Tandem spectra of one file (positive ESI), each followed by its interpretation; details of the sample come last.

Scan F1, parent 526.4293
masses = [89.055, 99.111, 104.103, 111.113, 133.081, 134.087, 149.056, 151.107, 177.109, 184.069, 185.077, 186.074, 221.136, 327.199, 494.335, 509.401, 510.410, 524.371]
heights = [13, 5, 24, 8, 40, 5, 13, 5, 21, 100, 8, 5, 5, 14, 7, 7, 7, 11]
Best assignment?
Ion formula C27H60NO8+; adduct and structure open. This scan alone may not settle the call. Some main peaks are unassigned, so the spectrum may be mixed. It comes off at 7.4 min.

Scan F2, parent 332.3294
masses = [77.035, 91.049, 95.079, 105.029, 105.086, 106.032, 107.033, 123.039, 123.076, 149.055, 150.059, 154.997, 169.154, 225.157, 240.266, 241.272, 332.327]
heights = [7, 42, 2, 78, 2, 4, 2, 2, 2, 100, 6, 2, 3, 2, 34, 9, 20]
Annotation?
Best ion formula, uncertain: C23H42N+. This scan alone may not settle the call. Some main peaks are unassigned, so the spectrum may be mixed. It comes off at 7.4 min.

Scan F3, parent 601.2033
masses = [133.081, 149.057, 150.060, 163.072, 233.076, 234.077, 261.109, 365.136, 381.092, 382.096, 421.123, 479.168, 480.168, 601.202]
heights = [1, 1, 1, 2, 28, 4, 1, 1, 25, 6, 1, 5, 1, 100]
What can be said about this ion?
Best ion formula, uncertain: C32H34NaO10+. This ion alone may not settle the call. It comes off at 7.5 min.

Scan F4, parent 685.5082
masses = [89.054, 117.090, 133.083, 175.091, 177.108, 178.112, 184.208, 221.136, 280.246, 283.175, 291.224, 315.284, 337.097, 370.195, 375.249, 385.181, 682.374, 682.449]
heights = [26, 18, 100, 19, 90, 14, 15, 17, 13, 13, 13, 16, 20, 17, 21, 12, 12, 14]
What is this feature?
Best ion formula, uncertain: C35H73O12+. This scan alone may not settle the call. Some main peaks are unassigned, so the spectrum may be mixed. It comes off at 7.5 min.

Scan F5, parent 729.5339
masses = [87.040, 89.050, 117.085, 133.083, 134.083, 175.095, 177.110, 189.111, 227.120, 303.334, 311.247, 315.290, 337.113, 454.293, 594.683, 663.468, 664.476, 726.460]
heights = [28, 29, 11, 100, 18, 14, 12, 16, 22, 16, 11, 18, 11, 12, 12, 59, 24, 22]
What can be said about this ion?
Best ion formula, uncertain: C37H77O13+. This scan alone may not settle the call. Some main peaks are unassigned, so the spectrum may be mixed. It comes off at 7.5 min.

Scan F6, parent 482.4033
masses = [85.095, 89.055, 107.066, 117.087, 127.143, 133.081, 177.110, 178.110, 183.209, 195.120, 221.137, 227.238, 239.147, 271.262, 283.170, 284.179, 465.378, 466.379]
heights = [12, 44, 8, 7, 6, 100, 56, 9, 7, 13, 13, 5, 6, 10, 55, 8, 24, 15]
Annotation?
Ion formula C25H56NO7+; adduct and structure open. This scan alone may not settle the call. Some main peaks are unassigned, so the spectrum may be mixed. It comes off at 7.5 min.

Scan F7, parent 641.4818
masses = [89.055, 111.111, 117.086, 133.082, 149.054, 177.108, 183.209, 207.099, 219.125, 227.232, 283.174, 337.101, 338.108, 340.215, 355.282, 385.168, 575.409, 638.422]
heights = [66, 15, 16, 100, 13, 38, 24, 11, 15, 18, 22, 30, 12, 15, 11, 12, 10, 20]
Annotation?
Best ion formula, uncertain: C33H69O11+. This scan alone may not settle the call. Some main peaks are unassigned, so the spectrum may be mixed. It comes off at 7.5 min.

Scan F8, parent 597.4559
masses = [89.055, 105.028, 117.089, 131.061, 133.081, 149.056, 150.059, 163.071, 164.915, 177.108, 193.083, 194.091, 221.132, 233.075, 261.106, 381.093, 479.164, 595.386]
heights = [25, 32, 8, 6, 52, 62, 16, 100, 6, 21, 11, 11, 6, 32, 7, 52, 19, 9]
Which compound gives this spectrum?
Best ion formula, uncertain: C31H65O10+. This scan alone may not settle the call. Some main peaks are unassigned, so the spectrum may be mixed. It comes off at 7.6 min.

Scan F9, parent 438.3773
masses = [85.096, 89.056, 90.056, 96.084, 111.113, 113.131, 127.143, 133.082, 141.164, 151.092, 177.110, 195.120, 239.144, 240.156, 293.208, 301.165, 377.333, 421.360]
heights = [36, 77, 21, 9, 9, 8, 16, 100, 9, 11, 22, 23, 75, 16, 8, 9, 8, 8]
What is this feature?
Best ion formula, uncertain: C23H52NO6+. This scan alone may not settle the call. Some main peaks are unassigned, so the spectrum may be mixed. It comes off at 7.6 min.

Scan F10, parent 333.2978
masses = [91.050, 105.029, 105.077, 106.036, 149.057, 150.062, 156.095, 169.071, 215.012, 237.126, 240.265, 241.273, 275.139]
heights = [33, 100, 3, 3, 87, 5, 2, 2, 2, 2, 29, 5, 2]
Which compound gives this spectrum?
Best ion formula, uncertain: C19H41O4+. This scan alone may not settle the call. Some main peaks are unassigned, so the spectrum may be mixed. It comes off at 7.6 min.

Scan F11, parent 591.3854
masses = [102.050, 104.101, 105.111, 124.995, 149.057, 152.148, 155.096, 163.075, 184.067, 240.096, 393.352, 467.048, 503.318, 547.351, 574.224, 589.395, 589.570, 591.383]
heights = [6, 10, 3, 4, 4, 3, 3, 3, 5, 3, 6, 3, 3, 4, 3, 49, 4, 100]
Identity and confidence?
Best ion formula, uncertain: C29H60KO9+. This ion alone may not settle the call. It comes off at 7.6 min.

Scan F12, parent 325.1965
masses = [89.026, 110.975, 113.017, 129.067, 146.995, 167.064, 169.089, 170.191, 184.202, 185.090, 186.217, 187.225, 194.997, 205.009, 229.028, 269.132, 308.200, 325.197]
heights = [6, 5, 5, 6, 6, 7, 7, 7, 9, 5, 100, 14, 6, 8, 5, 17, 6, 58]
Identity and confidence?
Best ion formula, uncertain: C16H30NaO5+. This ion alone may not settle the call. Some main peaks are unassigned, so the spectrum may be mixed. It comes off at 7.7 min.

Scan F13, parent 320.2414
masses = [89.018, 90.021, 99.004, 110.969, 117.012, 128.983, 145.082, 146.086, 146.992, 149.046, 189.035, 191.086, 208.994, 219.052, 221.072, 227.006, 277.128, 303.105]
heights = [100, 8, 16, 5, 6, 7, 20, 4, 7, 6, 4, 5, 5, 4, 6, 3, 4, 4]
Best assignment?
Best ion formula, uncertain: C16H34NO5+. This scan alone may not settle the call. Some main peaks are unassigned, so the spectrum may be mixed. It comes off at 7.7 min.

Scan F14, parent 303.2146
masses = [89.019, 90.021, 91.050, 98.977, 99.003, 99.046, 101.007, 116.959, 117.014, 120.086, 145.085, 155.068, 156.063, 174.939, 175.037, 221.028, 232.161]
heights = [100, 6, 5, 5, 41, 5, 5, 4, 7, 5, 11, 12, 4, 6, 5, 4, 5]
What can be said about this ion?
Best ion formula, uncertain: C16H31O5+. This ion alone may not settle the call. Some main peaks are unassigned, so the spectrum may be mixed. It comes off at 7.7 min.

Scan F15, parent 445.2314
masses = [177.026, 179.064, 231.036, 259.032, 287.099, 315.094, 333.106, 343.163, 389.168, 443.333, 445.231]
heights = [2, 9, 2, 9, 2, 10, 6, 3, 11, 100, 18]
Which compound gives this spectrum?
Best ion formula, uncertain: C20H39NaO7P+. This ion alone may not settle the call. Some main peaks are unassigned, so the spectrum may be mixed. It comes off at 7.7 min.

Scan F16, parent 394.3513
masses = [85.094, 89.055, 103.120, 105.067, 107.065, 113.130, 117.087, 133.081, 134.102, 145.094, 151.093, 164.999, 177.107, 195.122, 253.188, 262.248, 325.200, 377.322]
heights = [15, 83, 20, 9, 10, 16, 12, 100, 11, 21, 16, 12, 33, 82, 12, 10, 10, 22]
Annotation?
Best ion formula, uncertain: C21H48NO5+. Some main peaks are unassigned, so the spectrum may be mixed. It comes off at 7.7 min.

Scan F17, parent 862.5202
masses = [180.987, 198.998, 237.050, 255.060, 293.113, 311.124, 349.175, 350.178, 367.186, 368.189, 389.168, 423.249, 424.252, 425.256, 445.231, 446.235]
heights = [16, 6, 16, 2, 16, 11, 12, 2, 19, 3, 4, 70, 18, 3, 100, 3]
ann = ["", "", "", "", "C12H22O6P+", "C12H24O7P+", "C16H30O6P+", "", "C16H32O7P+", "", "", "C20H40O7P+", "", "", "C21H35NO9+•", ""]
What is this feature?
Best ion formula, uncertain: C40H82NO14P2+. This ion alone may not settle the call. Estimated probability 0.61. It comes off at 7.7 min.

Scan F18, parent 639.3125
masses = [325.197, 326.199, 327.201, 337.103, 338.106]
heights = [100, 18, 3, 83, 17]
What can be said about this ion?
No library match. Formula candidates: C34H48NaO10+, score 0.29. It comes off at 7.8 min.

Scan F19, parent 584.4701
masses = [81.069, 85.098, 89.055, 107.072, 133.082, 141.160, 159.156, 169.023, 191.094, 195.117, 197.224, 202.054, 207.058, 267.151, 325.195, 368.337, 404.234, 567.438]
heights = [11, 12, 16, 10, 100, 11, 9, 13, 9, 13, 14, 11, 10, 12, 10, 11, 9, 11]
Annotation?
Ion C30H66NO9+, likely [M+NH4]+ of C30H62O9; structure open. Some main peaks are unassigned, so the spectrum may be mixed. It comes off at 7.8 min.

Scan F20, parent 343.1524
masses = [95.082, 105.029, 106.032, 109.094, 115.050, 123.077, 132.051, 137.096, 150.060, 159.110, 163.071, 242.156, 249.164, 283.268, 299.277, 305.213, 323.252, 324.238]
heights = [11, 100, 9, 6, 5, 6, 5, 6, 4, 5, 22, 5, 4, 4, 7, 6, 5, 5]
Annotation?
Ion formula C20H23O5+; adduct and structure open. Some main peaks are unassigned, so the spectrum may be mixed. It comes off at 7.9 min.

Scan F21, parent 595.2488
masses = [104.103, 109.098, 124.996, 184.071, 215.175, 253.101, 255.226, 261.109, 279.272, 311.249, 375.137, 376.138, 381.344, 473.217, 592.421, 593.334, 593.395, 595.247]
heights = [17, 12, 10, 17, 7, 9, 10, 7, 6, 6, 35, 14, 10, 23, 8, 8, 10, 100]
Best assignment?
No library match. No formula scored well. It comes off at 7.9 min.

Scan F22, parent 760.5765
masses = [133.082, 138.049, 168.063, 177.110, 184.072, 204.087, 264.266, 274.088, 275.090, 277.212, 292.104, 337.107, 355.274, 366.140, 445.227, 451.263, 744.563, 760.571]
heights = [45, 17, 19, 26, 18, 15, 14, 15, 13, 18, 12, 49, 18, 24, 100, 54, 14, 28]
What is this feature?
Best ion formula, uncertain: C38H82NO13+. This scan alone may not settle the call. It comes off at 7.9 min.

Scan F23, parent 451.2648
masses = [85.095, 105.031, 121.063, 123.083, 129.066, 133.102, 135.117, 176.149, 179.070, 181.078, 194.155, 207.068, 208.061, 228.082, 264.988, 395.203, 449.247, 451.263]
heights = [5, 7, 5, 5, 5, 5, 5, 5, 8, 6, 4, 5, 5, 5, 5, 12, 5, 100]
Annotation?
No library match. No formula scored well. Precursor loses C4H8 to 395.203. Fragments with one fitting formula: 135.117 C10H15+, 129.066 C5H9N2O2+. It comes off at 7.9 min.

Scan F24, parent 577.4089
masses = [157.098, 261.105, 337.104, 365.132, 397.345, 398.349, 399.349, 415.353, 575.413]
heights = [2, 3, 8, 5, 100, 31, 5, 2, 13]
ann = ["", "", "", "", "C28H45O+", "", "", "", ""]
What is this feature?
Best ion formula, uncertain: C34H57O7+. This scan alone may not settle the call. Estimated probability 0.82. It comes off at 7.9 min.
Ranked candidates for C34H56O7 [M+H]+: CC1CCC2(CC3CC4C5CCC6CC(OC7OC(CO)C(O)C(O)C7O)CCC6(C)C5CCC4(C)C3C2C)OC1: 0.11 | CC(C)C(C)CCC(C)C1CCC2C3CC=C4CC(OC5OC(CO)C(O)C(O)C5O)CCC4(C)C3C(=O)CC12C: 0.08 | something else: 0.81

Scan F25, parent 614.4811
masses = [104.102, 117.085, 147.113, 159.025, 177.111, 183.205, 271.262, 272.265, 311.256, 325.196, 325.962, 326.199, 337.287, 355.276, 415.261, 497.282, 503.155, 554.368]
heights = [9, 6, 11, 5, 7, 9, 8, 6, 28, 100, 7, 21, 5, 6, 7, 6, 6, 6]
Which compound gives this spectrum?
Best ion formula, uncertain: C31H68NO10+. This scan alone may not settle the call. It comes off at 8.0 min.

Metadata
Species: Homo sapiens
Acquired on: maXis
Study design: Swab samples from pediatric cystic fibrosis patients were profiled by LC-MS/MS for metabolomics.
Method: maXis LC-MS/MS
Clinical group: pediatric cystic fibrosis
Dataset: Pediatric CF samples
Repository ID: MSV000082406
